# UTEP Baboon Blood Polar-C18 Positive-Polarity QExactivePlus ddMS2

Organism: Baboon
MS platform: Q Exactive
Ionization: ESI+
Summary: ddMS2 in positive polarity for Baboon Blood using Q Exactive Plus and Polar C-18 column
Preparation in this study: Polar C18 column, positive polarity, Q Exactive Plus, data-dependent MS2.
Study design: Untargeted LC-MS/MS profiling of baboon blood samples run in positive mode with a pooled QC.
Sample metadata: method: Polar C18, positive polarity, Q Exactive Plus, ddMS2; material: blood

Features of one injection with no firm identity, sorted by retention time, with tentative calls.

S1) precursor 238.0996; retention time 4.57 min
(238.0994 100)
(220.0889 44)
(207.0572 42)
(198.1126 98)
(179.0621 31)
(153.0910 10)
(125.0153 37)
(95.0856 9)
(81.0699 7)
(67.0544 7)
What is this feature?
[M+H]+ of C13H16ClNO, probably Ketamine, CNC1(c2ccccc2Cl)CCCCC1=O. Likely class: Benzene and substituted derivatives. (p = 0.82).
Structure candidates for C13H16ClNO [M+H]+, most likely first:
  0.82 Ketamine, CNC1(c2ccccc2Cl)CCCCC1=O
  0.05 1-(2-Chloro-N-methylbenzimidoyl)cyclopentanol, CN=C(c1ccccc1Cl)C1(O)CCCC1
  0.04 1-(2-chlorophenyl)-2-methyliminocyclohexan-1-ol, CN=C1CCCCC1(O)c1ccccc1Cl
  0.09 none of these
Fragment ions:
  67.0544 C5H7+
  81.0699 C6H9+
  95.0856 C7H11+
  125.0153 C7H6Cl+ chlorobenzyl
  179.0621 C11H12Cl+
  207.0572 C12H12ClO+
  220.0889 C13H15ClN+
  238.0994 C13H17ClNO+ (precursor)

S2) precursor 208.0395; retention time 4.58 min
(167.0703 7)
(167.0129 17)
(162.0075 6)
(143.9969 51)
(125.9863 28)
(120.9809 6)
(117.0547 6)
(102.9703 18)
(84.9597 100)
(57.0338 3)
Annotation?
Probably not a sample metabolite as such: calcium adduct ion, CaC7H10N3O2+. (p = 0.63)

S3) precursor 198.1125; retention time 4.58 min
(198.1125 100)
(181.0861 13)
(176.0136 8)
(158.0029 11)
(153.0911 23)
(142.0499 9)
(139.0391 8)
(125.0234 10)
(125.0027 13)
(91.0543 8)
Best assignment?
Best ion formula, uncertain: C10H16NO3+. (p = 0.76).
Fragment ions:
  91.0543 C7H7+
  125.0234 C6H5O3+
  139.0391 C7H7O3+
  142.0499 C6H8NO3+
  153.0911 C9H13O2+
  181.0861 C10H13O3+
  198.1125 C10H16NO3+ (precursor)

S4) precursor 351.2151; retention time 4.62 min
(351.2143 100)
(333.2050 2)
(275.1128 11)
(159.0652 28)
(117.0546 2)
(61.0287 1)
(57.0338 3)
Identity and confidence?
Small ions: 159.0652 C7H11O4+, 117.0546 C5H9O3+, 57.0338 C3H5O+.

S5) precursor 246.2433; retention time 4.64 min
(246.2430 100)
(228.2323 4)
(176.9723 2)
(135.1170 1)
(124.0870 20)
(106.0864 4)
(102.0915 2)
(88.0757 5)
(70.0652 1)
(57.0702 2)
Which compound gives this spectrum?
The ion is C14H32NO2+.

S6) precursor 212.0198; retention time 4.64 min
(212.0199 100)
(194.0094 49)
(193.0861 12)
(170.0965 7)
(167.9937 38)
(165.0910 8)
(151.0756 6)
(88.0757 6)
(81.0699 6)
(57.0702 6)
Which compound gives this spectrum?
Tentatively 2-(1,3-benzothiazol-2-ylsulfanyl)ethanol, OCCSc1nc2ccccc2s1 (C9H9NOS2, [M+H]+). (p = 0.68).
Structure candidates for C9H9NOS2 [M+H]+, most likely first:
  0.68 2-(1,3-benzothiazol-2-ylsulfanyl)ethanol, OCCSc1nc2ccccc2s1
  0.32 none of these
Fragment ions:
  81.0699 C6H9+
  167.9937 C7H6NS2+
  194.0094 C9H8NS2+
  212.0199 C9H10NOS2+ (precursor)

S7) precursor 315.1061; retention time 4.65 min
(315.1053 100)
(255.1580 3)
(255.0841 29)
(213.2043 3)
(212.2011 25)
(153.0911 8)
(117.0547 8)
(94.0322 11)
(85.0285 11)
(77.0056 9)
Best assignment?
Best ion formula, uncertain: C12H20NaO8+. (p = 0.72).
Fragment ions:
  85.0285 C4H5O2+
  117.0547 C5H9O3+
  153.0911 C9H13O2+
  255.0841 C10H16NaO6+
  315.1053 C12H20NaO8+ (precursor)

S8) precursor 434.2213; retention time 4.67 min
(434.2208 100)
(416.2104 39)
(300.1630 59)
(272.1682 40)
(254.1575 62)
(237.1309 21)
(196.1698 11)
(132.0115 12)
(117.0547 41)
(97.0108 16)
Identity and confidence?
Mass differences fit H2O to 416.2104, C6H10O5 to 272.1682, C6H12O6 to 254.1575. Small ions: 117.0547 C5H9O3+. Ranked ion formulas (unconfirmed): C20H36NO7S+ 0.48.

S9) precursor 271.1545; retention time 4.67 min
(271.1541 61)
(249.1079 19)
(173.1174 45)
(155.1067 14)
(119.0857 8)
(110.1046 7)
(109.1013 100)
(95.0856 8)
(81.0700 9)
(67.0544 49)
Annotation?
Ion C14H23O5+, likely [M+H]+ of C14H22O5; structure open. Likely class: Fatty Acyls. (p = 0.77).
Fragment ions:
  67.0544 C5H7+
  81.0700 C6H9+
  95.0856 C7H11+
  109.1013 C8H13+
  119.0857 C9H11+
  155.1067 C9H15O2+
  173.1174 C9H17O3+
  271.1541 C14H23O5+ (precursor)

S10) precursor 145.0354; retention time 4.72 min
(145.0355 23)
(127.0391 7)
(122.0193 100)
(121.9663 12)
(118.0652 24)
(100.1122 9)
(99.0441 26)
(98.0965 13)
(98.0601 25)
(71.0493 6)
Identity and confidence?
Small ions: 99.0441 C5H7O2+, 71.0493 C4H7O+.

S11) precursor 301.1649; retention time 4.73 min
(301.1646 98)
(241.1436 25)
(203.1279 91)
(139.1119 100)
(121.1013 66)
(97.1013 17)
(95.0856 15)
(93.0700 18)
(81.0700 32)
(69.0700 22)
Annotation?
Mass differences fit C2H4O2 to 241.1436, C6H10O5 to 139.1119, C6H12O6 to 121.1013. Ranked ion formulas (unconfirmed): C15H25O6+ 0.69. Assuming C15H25O6+: main product ions: 241.1436 C13H21O4+, 203.1279 C10H19O4+, 139.1119 C9H15O+, 121.1013 C9H13+, 97.1013 C7H13+, 95.0856 C7H11+, 93.0700 C7H9+, 81.0700 C6H9+, 69.0700 C5H9+.

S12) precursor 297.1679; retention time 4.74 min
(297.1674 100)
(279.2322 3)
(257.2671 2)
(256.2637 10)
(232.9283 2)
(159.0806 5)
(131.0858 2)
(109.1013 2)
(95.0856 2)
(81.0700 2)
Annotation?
Small ions: 131.0858 C10H11+, 109.1013 C8H13+, 95.0856 C7H11+, 81.0700 C6H9+.

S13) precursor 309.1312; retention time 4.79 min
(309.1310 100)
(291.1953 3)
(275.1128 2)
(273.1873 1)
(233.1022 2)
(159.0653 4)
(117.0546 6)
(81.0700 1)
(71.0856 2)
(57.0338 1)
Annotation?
Best ion formula, uncertain: C14H22NaO6+. The call may need more than this one scan. (p = 0.71).
Fragment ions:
  57.0338 C3H5O+
  71.0856 C5H11+
  81.0700 C6H9+
  117.0546 C5H9O3+
  159.0653 C7H11O4+
  233.1022 C10H17O6+
  309.1310 C14H22NaO6+ (precursor)

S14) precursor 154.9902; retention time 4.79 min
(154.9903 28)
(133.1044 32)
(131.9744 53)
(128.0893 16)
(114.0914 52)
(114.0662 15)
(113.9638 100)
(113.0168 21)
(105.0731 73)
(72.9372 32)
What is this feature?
Probably not a sample metabolite as such: iron adduct ion, FeC4H7N2O+. This scan alone may not settle the call. (p = 0.94)

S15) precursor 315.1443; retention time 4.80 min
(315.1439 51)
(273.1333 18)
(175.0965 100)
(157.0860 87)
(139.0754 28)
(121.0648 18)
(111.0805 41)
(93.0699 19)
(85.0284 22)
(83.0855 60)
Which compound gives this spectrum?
Best ion formula, uncertain: C15H23O7+. (p = 0.53).
Fragment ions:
  83.0855 C6H11+
  85.0284 C4H5O2+
  93.0699 C7H9+
  111.0805 C7H11O+
  121.0648 C8H9O+
  139.0754 C8H11O2+
  157.0860 C8H13O3+
  175.0965 C8H15O4+
  273.1333 C13H21O6+
  315.1439 C15H23O7+ (precursor)
